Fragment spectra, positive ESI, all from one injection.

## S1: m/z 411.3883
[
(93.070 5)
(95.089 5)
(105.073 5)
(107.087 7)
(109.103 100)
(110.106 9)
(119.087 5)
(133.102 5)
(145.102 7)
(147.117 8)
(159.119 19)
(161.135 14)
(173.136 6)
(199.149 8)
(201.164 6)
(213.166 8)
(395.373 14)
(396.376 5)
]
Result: Fragments with one fitting formula: 147.117 C11H15+, 107.087 C8H11+. tR 9.3 min.

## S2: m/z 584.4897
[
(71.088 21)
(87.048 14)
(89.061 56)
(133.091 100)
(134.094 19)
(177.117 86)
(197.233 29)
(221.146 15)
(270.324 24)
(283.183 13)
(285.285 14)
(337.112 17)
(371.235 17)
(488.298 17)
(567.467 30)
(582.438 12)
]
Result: Mass differences fit NH3 to 567.467. Fragments with one fitting formula: 89.061 C4H9O2+. tR 7.9 min.

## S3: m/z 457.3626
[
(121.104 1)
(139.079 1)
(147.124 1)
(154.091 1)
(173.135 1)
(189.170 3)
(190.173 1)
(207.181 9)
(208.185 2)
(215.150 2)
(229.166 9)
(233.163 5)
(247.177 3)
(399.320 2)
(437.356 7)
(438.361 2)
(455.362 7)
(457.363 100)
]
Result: Mass differences fit HF to 437.356. Fragments with one fitting formula: 147.124 C5H15N4O+. tR 7.6 min.

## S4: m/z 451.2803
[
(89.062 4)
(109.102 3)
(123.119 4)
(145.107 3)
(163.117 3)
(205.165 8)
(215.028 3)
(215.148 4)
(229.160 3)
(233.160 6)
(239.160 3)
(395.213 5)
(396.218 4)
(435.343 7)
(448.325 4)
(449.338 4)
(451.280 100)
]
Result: Ion formula C27H40NaO4+; adduct and structure open. Another ion of the same compound would help confirm this. tR 7.8 min.

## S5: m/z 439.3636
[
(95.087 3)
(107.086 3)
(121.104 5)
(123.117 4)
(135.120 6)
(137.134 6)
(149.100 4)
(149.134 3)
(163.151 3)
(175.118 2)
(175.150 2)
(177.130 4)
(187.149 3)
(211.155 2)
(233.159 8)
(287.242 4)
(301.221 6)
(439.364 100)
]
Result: Fragments with one fitting formula: 137.134 C10H17+, 107.086 C8H11+, 95.087 C7H11+. tR 9.1 min.

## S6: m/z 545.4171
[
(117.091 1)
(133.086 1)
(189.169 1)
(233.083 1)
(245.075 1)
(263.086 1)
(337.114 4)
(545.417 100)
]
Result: Best ion formula, uncertain: C32H58NaO5+. Another ion of the same compound would help confirm this. tR 8.0 min.

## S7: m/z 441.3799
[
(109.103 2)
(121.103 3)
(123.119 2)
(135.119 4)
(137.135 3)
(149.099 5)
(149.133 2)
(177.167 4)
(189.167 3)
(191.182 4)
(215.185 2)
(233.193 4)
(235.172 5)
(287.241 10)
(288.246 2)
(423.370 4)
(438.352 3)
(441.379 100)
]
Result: Mass differences fit H2O to 423.370. Fragments with one fitting formula: 149.133 C11H17+. tR 8.9 min.

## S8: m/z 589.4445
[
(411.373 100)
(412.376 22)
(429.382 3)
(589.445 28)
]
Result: Candidate ion formulas, none certain: C31H61N2O8+ 0.09. tR 8.0 min.

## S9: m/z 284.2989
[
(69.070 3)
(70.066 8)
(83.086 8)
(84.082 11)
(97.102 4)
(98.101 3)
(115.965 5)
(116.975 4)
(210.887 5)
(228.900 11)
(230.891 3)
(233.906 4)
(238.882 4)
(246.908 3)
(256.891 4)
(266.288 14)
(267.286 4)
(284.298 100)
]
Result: Reads as inorganic or metal-containing ion. This scan alone may not settle the call. (p = 0.77). tR 9.3 min.

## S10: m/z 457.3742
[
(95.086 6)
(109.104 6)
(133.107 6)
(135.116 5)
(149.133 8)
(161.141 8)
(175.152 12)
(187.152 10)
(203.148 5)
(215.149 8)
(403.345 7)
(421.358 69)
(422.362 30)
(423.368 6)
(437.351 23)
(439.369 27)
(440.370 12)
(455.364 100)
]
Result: Candidate ion formulas, none certain: C29H49N2O2+ 0.08. Fragments with one fitting formula: 161.141 C6H17N4O+, 149.133 C11H17+, 95.086 C7H11+. tR 8.1 min.

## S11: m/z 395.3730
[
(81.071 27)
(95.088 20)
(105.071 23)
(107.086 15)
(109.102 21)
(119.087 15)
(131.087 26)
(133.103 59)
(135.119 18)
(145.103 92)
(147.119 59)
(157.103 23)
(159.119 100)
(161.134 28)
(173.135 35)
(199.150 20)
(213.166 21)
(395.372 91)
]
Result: Fragments with one fitting formula: 109.102 C8H13+, 107.086 C8H11+, 81.071 C6H9+. tR 9.2 min.

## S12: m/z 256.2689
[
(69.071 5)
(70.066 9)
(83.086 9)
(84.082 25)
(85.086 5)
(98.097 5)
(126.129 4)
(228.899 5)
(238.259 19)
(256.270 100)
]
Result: Mass differences fit H2O to 238.259. tR 8.7 min.

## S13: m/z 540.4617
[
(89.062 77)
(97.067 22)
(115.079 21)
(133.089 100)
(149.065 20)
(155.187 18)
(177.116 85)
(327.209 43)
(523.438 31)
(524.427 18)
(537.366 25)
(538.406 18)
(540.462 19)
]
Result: Best ion formula, uncertain: C32H62NO5+. This scan alone may not settle the call. tR 8.1 min.

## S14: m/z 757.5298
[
(117.092 4) C6H13O2+
(157.123 2) C9H17O2+
(175.137 3)
(184.076 8) C12H10NO+
(185.080 1)
(186.125 1)
(233.178 2)
(313.202 1)
(389.258 3)
(445.239 2) C19H39N2NaO6P+
(447.301 5)
(505.342 3)
(563.377 3)
(564.384 1)
(621.427 2)
(679.474 2) C36H69N2NaO6P+ (loss of C6H6)
(737.511 3)
(757.530 100) precursor
]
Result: Best ion formula, uncertain: C42H75N2NaO6P+. Another ion of the same compound would help confirm this. (p = 0.80). tR 9.4 min.

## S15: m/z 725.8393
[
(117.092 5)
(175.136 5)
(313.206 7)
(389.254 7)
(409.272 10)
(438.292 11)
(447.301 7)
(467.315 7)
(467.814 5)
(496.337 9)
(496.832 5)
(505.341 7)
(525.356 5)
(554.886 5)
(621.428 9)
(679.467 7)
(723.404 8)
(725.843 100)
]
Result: Fragments with one fitting formula: 117.092 C6H13O2+. tR 9.4 min.

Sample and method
Organism or sample type: Homo sapiens
Instrument: maXis
Preparation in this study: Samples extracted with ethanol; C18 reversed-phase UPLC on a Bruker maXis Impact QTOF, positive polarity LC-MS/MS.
Method: C18 RP-UPLC maXis Impact positive mode
Clinical group: healthy late preterm infant
Material: feces
